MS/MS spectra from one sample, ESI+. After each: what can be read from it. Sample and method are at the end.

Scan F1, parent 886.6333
886.629; 999 "C50H90NNaO8P+ precursor"
830.645; 432
830.574; 211
773.654; 180
631.565; 120
632.571; 119
827.559; 94 "C47H81NaO8P+ loss of C3H9N"
703.562; 94
772.586; 71
773.589; 56
184.073; 23
647.500; 19
771.485; 14
772.629; 14
826.564; 13
826.483; 13
826.510; 13
828.630; 11
Annotation?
Probably PC 42:5, C50H90NO8P, as [M+Na]+. This ion alone may not settle the call. Estimated probability 0.89. Elutes at 452 s.

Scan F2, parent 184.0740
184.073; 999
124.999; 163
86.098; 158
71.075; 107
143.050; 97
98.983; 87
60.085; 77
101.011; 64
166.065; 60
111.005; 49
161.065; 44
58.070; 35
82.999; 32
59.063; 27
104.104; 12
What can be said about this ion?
The ion is C5H15NO4P+. Elutes at 465 s.

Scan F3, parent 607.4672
313.274; 999 "C19H37O3+"
551.503; 452 "C35H67O4+ loss of HKO"
385.275; 262
607.461; 94
551.463; 48
569.522; 40
239.234; 33
257.246; 32
285.244; 25
Best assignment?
Ion formula probably C35H68KO5+. Elutes at 473 s.

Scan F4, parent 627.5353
627.539; 999 "C41H71O4+ precursor"
577.519; 703 "C37H69O4+ loss of C4H2"
313.273; 399 "C19H37O3+"
339.290; 377 "C21H39O3+"
311.237; 126 "C22H31O+"
353.271; 85 "C21H37O4+"
355.284; 81 "C21H39O4+"
609.528; 55 "C41H69O3+ loss of H2O"
293.229; 49
385.277; 35
550.495; 28
239.234; 26
341.308; 25
269.226; 25
549.497; 24
521.464; 23
387.286; 23
625.572; 22
Identity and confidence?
Ion formula probably C41H71O4+. Estimated probability 0.70. Elutes at 476 s.

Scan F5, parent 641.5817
341.304; 999 "C21H41O3+"
371.057; 662
606.547; 655 "C38H72NO4+ loss of H2O + NH3"
641.584; 349 "C38H77N2O5+ precursor"
565.522; 236 "C36H69O4+ loss of C2H8N2O"
195.037; 191
340.294; 185
342.300; 133 "C20H40NO3+"
339.285; 110
329.006; 108
343.311; 61 "C23H39N2+"
605.549; 55
604.541; 52
624.561; 50
310.998; 45
565.095; 36
344.315; 31
338.280; 29
Identity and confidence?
Ion formula probably C38H77N2O5+. This ion alone may not settle the call. Estimated probability 0.58. Elutes at 483 s.

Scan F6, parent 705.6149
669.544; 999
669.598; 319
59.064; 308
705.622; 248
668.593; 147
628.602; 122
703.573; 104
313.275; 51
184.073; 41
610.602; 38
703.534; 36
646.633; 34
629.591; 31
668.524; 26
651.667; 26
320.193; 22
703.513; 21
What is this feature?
Ion formula probably C43H81N2O5+. This ion alone may not settle the call. Elutes at 486 s.

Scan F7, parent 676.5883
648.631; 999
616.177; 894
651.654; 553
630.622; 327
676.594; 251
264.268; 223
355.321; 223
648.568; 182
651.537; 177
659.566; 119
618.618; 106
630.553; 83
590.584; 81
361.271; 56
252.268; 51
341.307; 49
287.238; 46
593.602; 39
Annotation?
Ion formula probably C42H78NO5+. Much of the strong signal is not assigned to this ion. Elutes at 493 s.

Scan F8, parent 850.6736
850.678; 999 "C48H93NNaO9+ precursor"
828.698; 200
810.685; 185
630.621; 70 "C42H80NO2+"
648.631; 68
264.268; 24 "C18H34N+"
828.559; 19
709.617; 18 "C47H81O4+"
184.072; 15
618.614; 12 "C39H81NNaO2+"
632.639; 8
847.981; 7
791.614; 6
656.595; 6
792.576; 5
Which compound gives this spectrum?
Ion formula probably C48H93NNaO9+. Estimated probability 0.82. Elutes at 494 s.

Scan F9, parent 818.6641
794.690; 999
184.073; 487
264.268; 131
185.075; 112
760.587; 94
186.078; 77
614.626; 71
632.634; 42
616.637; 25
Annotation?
Ion formula probably C46H93NO8P+. Elutes at 502 s.

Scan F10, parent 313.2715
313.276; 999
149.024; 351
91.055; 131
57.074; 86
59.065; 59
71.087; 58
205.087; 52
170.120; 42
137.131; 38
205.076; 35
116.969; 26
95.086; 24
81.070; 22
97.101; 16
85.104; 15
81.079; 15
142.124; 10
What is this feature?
Low-mass fragments fit 95.086 C7H11+, 91.055 C7H7+, 81.070 C6H9+. Often a marker: 91.055 (benzyl or tropylium); isomers are possible. Elutes at 527 s.

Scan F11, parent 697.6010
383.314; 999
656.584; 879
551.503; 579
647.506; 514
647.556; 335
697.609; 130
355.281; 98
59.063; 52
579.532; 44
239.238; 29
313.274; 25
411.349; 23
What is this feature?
Ranked ion formulas (unconfirmed): C41H82N2O4P+ 0.19. Elutes at 528 s.

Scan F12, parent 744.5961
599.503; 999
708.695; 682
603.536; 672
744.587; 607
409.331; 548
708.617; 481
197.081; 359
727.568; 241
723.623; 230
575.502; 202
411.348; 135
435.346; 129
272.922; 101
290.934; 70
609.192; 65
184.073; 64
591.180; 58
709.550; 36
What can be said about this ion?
Precursor loses NH3 to 727.568, HCl to 708.617. Elutes at 531 s.

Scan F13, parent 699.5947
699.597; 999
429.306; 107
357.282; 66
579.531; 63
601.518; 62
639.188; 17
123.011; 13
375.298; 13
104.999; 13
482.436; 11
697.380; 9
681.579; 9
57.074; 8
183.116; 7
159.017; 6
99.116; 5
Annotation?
Reads as inorganic or metal-containing ion. Estimated probability 0.80. Elutes at 540 s.

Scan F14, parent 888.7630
888.764; 999 "C55H102NO7+ precursor"
838.691; 403
615.498; 266 "C39H67O5+"
871.741; 265 "C55H99O7+ loss of NH3"
575.503; 151 "C37H67O4+"
591.497; 136 "C37H67O5+"
589.482; 130 "C37H65O5+"
617.511; 79
573.488; 78 "C37H65O4+"
577.519; 62 "C37H69O4+"
601.519; 53 "C39H69O4+"
853.729; 45 "C55H97O6+ loss of H2O + NH3"
794.636; 29
543.440; 28 "C35H59O4+"
599.502; 27 "C39H67O4+"
517.424; 23 "C33H57O4+"
793.628; 21
571.471; 20 "C37H63O4+"
What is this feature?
The ion is C55H102NO7+. Estimated probability 1.00. Elutes at 561 s.

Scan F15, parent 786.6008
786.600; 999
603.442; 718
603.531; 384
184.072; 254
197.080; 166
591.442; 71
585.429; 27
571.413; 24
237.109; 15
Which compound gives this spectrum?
Ion formula probably C44H85NO8P+. Elutes at 566 s.

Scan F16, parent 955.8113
955.809; 999 "C59H107N2O7+ precursor"
905.789; 450 "C55H105N2O7+ loss of C4H2"
845.667; 122
59.063; 26
952.771; 10
What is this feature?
Ion formula probably C59H107N2O7+. This ion alone may not settle the call. Estimated probability 0.78. Elutes at 572 s.

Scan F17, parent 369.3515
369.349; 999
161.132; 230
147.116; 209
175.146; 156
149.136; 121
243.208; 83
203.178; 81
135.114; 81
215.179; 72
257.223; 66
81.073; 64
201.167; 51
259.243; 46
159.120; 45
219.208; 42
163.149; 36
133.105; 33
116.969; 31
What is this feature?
Low-mass fragments fit 163.149 C12H19+, 161.132 C12H17+. Elutes at 580 s.

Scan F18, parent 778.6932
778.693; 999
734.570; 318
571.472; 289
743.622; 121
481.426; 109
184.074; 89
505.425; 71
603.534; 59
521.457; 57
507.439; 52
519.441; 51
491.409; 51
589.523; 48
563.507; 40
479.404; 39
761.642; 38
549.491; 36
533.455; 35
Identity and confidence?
Ion formula probably C48H92NO6+. Elutes at 583 s.

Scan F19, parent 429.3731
429.373; 999 "C29H49O2+ precursor"
165.090; 376 "C10H13O2+"
371.054; 142
195.035; 65
163.111; 64
177.090; 52 "C11H13O2+"
191.106; 41
205.121; 39 "C13H17O2+"
149.097; 36 "C10H13O+"
329.009; 27
373.314; 26
175.110; 25
219.137; 21 "C14H19O2+"
137.094; 21
303.231; 21 "C20H31O2+"
411.353; 19
235.066; 19
177.130; 17
What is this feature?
Likely formula C29H48O2 ([M+H]+, ion C29H49O2+). Estimated probability 0.80. Elutes at 585 s.
Possible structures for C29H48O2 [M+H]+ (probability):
Cc1c(C)c2c(c(C)c1O)CCC(C)(C=CCC(C)CCCC(C)CCCC(C)C)O2 (0.25)
C=C(C)C(CCC(C)CCCC(C)C)CCC1(C)CCc2c(C)c(O)c(C)c(C)c2O1 (0.03)
other (0.72)

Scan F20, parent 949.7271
949.726; 999 "C61H98NaO6+ precursor"
918.758; 304
599.505; 264
573.489; 195
621.489; 188
597.488; 184
901.726; 90
623.505; 79
647.509; 60
337.275; 47 "C21H37O3+"
617.517; 27 "C39H69O5+"
619.531; 23
605.555; 19 "C39H73O4+"
619.479; 18
571.473; 14
335.259; 12 "C21H35O3+"
603.535; 11
263.238; 11
Which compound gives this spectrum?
Ion formula probably C61H98NaO6+. Estimated probability 0.76. Elutes at 587 s.

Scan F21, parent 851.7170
851.713; 999 "C55H95O6+ precursor"
830.725; 698
573.487; 181 "C37H65O4+"
533.454; 153 "C34H61O4+"
547.470; 141 "C35H63O4+"
601.522; 92 "C39H69O4+"
559.475; 84 "C36H63O4+"
571.475; 82 "C37H63O4+"
535.473; 62 "C34H63O4+"
813.697; 59 "C52H93O6+ loss of C3H2"
561.490; 56 "C36H65O4+"
521.457; 46 "C33H61O4+"
575.504; 42 "C37H67O4+"
599.502; 38 "C39H67O4+"
818.728; 33
557.457; 31 "C36H61O4+"
531.444; 29 "C34H59O4+"
519.439; 25
What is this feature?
Ion formula probably C55H95O6+. Estimated probability 0.53. Elutes at 588 s.

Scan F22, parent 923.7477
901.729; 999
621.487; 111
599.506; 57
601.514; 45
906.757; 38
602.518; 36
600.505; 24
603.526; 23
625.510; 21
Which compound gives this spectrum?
Ion formula probably C57H104KO6+. Much of the strong signal is not assigned to this ion. Elutes at 599 s.

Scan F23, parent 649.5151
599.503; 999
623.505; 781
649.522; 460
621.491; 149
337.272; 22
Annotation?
Reads as inorganic or metal-containing ion. Estimated probability 0.80. Elutes at 601 s.

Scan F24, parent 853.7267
853.731; 999 "C55H97O6+ precursor"
521.459; 353 "C33H61O4+"
549.490; 317 "C35H65O4+"
523.474; 224 "C33H63O4+"
577.522; 152 "C37H69O4+"
495.443; 141 "C31H59O4+"
794.728; 117
597.489; 49 "C39H65O4+"
551.504; 29 "C35H67O4+"
605.552; 21 "C39H73O4+"
835.719; 20 "C55H95O5+ loss of H2O"
493.429; 18
575.503; 14
313.274; 12
571.476; 10
573.491; 10
599.508; 9
851.032; 9
What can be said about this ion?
Ion formula probably C55H97O6+. Elutes at 601 s.

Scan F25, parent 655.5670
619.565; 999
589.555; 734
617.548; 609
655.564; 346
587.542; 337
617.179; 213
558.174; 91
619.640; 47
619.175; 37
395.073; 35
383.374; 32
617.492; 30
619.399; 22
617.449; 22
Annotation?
Ranked ion formulas (unconfirmed): C43H75O4+ 0.75. Top candidate: [M+H]+ of C43H74O4. Assuming C43H75O4+: fragments: 617.548 C40H73O4+, 589.555 C39H73O3+, 587.542 C39H71O3+. Elutes at 643 s.

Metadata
Organism: Rattus norvegicus
Preparation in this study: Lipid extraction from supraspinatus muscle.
Health: rotator cuff tear
Material: supraspinatus muscle
Time: 30 days after surgery
Setting: left shoulder
Title: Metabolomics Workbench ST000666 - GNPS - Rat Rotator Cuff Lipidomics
Keywords: Metabolomics Workbench, ST000666, MS analysis
